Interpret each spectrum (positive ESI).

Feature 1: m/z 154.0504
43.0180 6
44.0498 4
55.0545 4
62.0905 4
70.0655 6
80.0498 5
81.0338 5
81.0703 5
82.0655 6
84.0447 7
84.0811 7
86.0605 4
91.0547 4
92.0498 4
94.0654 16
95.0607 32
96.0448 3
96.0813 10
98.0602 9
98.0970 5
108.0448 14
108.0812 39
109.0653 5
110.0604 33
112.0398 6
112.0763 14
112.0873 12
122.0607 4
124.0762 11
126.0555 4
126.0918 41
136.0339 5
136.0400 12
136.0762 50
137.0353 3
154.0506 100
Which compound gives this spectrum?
C7H8NO3+; most likely C7H7NO3 as [M+H]+. No structure assigned. Energy setting: 40.

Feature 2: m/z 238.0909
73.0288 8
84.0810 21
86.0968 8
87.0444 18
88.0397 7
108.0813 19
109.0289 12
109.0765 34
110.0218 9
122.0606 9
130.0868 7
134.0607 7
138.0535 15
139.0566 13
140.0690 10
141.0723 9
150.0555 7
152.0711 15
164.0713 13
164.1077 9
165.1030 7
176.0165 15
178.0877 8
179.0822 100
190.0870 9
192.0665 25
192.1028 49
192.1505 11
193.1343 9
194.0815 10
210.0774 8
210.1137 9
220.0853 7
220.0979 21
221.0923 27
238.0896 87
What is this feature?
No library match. No confident formula. Low-mass fragments fit 165.1030 C9H13N2O+, 164.1077 C10H14NO+, 152.0711 C8H10NO2+, 150.0555 C8H8NO2+, 130.0868 C6H12NO2+, 122.0606 C7H8NO+, 109.0289 C6H5O2+, 108.0813 C7H10N+, 88.0397 C3H6NO2+, 87.0444 C4H7O2+, 86.0968 C5H12N+, 84.0810 C5H10N+, 73.0288 C3H5O2+. Energy setting: 30.

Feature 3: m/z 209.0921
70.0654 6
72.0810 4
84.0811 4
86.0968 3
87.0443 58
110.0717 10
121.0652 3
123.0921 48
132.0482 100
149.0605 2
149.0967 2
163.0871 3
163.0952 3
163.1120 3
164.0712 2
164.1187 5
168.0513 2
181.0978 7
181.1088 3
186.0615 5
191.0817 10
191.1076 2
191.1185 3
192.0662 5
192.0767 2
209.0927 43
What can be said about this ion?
Tentative composition C10H13N2O3+. This scan alone may not settle the call. Energy setting: 30.

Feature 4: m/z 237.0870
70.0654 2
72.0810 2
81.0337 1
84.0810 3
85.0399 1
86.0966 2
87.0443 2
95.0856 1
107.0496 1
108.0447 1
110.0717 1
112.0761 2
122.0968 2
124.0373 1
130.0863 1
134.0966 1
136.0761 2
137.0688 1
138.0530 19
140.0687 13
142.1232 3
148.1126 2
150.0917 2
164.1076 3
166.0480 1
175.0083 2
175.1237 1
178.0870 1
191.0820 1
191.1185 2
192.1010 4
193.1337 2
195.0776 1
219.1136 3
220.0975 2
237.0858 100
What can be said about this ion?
C9H14N2NaO4+; most likely C9H14N2O4 as [M+Na]+. No structure assigned. Energy setting: 30.
Peaks: 70.0654 C4H8N+ (C5H6NNaO4 lost); 72.0810 C4H10N+ (C5H4NNaO4 lost); 81.0337 C5H5O+ (C4H9N2NaO3 lost); 84.0810 C5H10N+ (C4H4NNaO4 lost); 85.0399 C3H5N2O+ (C6H9NaO3 lost); 86.0966 C5H12N+ (C4H2NNaO4 lost); 87.0443 C4H7O2+ (C5H7N2NaO2 lost); 95.0856 C7H11+ (C2H3N2NaO4 lost); 107.0496 C7H7O+ (C2H7N2NaO3 lost); 108.0447 C6H6NO+ (C3H8NNaO3 lost); 112.0761 C6H10NO+ (C3H4NNaO3 lost); 122.0968 C8H12N+ (CH2NNaO4 lost); 124.0373 C4H7NNaO2+ (C5H7NO2 lost); 130.0863 C6H12NO2+ (C3H2NNaO2 lost); 136.0761 C8H10NO+ (CH4NNaO3 lost); 137.0688 C5H10N2NaO+ (C4H4O3 lost); 138.0530 C5H9NNaO2+ (C4H5NO2 lost); 140.0687 C5H11NNaO2+ (C4H3NO2 lost); 150.0917 C9H12NO+ (H2NNaO3 lost); 166.0480 C6H9NNaO3+ (C3H5NO lost); 195.0776 C9H11N2O3+ (H3NaO lost); 237.0858 precursor

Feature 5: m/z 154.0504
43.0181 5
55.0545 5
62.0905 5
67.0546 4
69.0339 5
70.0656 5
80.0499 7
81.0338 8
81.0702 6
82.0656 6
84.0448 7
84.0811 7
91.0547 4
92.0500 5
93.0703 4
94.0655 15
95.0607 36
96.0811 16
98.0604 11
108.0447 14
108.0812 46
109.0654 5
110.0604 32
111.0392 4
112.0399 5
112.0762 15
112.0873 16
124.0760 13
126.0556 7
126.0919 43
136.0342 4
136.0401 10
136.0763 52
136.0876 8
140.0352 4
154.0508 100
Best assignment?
C7H8NO3+; most likely C7H7NO3 as [M+H]+. No structure assigned. Energy setting: 40.

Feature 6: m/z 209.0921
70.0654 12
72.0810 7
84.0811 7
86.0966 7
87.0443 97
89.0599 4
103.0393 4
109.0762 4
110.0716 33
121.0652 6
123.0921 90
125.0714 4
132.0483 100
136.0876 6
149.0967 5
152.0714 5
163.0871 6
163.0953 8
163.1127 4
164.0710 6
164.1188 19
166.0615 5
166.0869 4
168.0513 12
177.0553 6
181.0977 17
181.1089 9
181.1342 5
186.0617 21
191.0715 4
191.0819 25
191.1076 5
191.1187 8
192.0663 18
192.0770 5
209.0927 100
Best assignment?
C10H13N2O3+; most likely C10H12N2O3 as [M+H]+. No structure assigned. This scan alone may not settle the call. Energy setting: 30.
Peaks: 70.0654 C4H8N+ (C6H5NO3 lost); 72.0810 C4H10N+ (C6H3NO3 lost); 84.0811 C5H10N+ (C5H3NO3 lost); 87.0443 C4H7O2+ (C6H6N2O lost); 109.0762 C6H9N2+ (C4H4O3 lost); 121.0652 C8H9O+ (C2H4N2O2 lost); 123.0921 C7H11N2+ (C3H2O3 lost); 125.0714 C6H9N2O+ (C4H4O2 lost); 152.0714 C8H10NO2+ (C2H3NO lost); 163.0871 C9H11N2O+ (CH2O2 lost); 164.0710 C9H10NO2+ (CH3NO lost); 181.0977 C9H13N2O2+ (CO lost); 191.0819 C10H11N2O2+ (H2O lost); 192.0663 C10H10NO3+ (NH3 lost); 209.0927 precursor

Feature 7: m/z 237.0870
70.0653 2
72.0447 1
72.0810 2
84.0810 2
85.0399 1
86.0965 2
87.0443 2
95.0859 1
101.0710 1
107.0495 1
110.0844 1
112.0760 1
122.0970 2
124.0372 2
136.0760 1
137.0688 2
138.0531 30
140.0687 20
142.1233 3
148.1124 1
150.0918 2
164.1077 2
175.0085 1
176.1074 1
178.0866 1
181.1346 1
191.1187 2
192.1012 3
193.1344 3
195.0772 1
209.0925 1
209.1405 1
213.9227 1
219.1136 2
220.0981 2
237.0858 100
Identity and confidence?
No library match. No confident formula. Low-mass fragments fit 150.0918 C9H12NO+, 122.0970 C8H12N+, 87.0443 C4H7O2+, 84.0810 C5H10N+, 72.0810 C4H10N+, 70.0653 C4H8N+. Energy setting: 30.

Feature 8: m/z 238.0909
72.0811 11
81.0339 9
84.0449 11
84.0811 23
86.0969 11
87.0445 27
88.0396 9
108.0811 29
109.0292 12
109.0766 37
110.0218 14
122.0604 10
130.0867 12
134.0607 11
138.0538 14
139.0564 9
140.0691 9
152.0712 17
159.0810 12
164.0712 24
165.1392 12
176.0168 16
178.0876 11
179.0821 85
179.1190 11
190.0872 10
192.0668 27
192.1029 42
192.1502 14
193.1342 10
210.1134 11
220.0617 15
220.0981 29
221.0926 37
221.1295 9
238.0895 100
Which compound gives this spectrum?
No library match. No confident formula. Precursor loses CH4S to 190.0872. Low-mass fragments fit 159.0810 C11H11O+, 152.0712 C8H10NO2+, 130.0867 C6H12NO2+, 122.0604 C7H8NO+, 109.0292 C6H5O2+, 108.0811 C7H10N+, 88.0396 C3H6NO2+, 87.0445 C4H7O2+, 86.0969 C5H12N+, 84.0811 C5H10N+, 84.0449 C4H6NO+, 81.0339 C5H5O+, 72.0811 C4H10N+. Energy setting: 30.

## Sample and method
Instrument: Thermo Orbitrap Exploris 480
Preparation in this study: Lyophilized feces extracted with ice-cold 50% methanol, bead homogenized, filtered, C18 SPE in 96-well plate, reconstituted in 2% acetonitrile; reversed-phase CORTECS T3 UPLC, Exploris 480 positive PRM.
Material: feces
Extract: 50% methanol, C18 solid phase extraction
Clinical group: ME/CFS patient
Run details: sample source: Fecal sample; chromatography: Reversed phase; CORTECS UPLC T3 (50 x 2.1mm, 1.6um)
Title: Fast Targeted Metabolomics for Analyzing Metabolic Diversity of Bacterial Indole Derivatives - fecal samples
